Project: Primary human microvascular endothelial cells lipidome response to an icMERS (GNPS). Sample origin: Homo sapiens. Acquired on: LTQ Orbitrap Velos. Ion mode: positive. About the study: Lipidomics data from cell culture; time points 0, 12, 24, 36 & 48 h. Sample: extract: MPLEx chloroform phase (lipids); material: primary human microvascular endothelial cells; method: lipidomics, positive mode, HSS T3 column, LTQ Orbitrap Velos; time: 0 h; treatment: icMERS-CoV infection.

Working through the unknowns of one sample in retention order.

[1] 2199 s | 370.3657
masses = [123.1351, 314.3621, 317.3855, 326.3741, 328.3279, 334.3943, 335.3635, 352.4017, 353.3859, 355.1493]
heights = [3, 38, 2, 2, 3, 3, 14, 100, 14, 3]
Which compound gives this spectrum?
Tentative composition C23H48NO2+. This scan alone may not settle the call. Much of the strong signal is not assigned to this ion.

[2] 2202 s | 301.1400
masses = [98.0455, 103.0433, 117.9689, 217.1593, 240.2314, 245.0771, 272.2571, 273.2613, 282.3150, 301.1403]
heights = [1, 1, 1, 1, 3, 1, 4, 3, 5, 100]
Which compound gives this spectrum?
Tentative composition C16H22NaO4+.

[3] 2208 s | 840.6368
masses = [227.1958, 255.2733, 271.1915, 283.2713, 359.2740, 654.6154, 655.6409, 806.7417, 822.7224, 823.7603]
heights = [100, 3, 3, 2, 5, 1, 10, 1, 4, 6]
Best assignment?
The ion is C44H90NO13+. This scan alone may not settle the call. Much of the strong signal is not assigned to this ion.

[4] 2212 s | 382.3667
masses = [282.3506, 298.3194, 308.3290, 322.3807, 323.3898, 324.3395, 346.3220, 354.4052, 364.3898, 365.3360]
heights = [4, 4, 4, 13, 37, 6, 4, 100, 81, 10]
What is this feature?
Tentative composition C24H48NO2+. This scan alone may not settle the call. Much of the strong signal is not assigned to this ion.

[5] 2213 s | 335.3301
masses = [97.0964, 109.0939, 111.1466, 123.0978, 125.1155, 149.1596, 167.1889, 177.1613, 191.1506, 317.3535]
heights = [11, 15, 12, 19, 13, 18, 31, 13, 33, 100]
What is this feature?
The ion is C23H43O+. This scan alone may not settle the call. Much of the strong signal is not assigned to this ion.

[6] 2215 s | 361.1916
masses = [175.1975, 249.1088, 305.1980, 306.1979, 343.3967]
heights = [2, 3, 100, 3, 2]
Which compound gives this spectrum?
Tentative composition C21H30O3P+. This scan alone may not settle the call. Much of the strong signal is not assigned to this ion.

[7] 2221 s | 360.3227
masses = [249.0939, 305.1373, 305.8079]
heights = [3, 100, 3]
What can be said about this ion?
The ion is C22H43NNaO+. This ion alone may not settle the call. Much of the strong signal is not assigned to this ion.

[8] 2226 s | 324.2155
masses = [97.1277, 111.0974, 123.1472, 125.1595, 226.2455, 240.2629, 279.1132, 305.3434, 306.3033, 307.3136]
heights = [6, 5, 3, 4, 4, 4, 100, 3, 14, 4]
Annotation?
Tentative composition C18H30NO4+.

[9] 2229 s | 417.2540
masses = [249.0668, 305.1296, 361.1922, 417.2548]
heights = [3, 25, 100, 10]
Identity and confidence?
C25H38O3P+; most likely C25H37O3P as [M+H]+. No structure assigned. Class: Benzene and substituted derivatives.
Assigned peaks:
305.1296 C17H22O3P+
361.1922 C21H30O3P+ (C4H8 lost)
417.2548 precursor
Ranked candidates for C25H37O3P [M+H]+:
CC(C)(C)c1ccc(OP(C)(=O)Oc2ccc(C(C)(C)C)cc2C(C)(C)C)cc1 (in silico): 0.08
Cc1ccc(OP(O)Oc2ccc(C(C)(C)C)cc2C(C)(C)C)c(C(C)(C)C)c1: 0.05
Cc1cc(C(C)(C)C)ccc1OP(O)Oc1ccc(C(C)(C)C)cc1C(C)(C)C: 0.04
something else: 0.83

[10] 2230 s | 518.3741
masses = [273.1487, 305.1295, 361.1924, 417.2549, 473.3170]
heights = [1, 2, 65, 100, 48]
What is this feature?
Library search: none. Candidate ion formulas, none certain: C31H53NO3P+ 0.19. Neutral losses: C2H7N to 473.3170.

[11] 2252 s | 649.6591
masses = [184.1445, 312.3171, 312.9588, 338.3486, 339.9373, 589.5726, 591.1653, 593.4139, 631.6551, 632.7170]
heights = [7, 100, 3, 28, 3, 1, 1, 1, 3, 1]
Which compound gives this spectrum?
Tentative composition C42H85N2O2+. This scan alone may not settle the call. Much of the strong signal is not assigned to this ion.

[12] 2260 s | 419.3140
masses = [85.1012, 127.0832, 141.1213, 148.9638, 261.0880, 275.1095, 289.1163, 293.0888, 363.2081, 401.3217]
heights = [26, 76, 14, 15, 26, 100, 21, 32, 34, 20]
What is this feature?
Tentative composition C26H43O4+. Much of the strong signal is not assigned to this ion.

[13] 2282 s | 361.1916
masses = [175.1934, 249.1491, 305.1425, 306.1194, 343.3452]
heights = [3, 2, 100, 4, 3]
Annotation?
Tentative composition C21H30O3P+. This scan alone may not settle the call.

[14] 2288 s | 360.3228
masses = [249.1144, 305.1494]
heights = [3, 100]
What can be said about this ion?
The ion is C22H43NNaO+. This ion alone may not settle the call. Much of the strong signal is not assigned to this ion.

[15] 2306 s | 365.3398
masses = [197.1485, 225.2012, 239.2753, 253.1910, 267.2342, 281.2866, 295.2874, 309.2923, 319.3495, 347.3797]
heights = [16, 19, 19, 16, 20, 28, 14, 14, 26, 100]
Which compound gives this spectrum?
The ion is C24H45O2+. This scan alone may not settle the call. Much of the strong signal is not assigned to this ion.
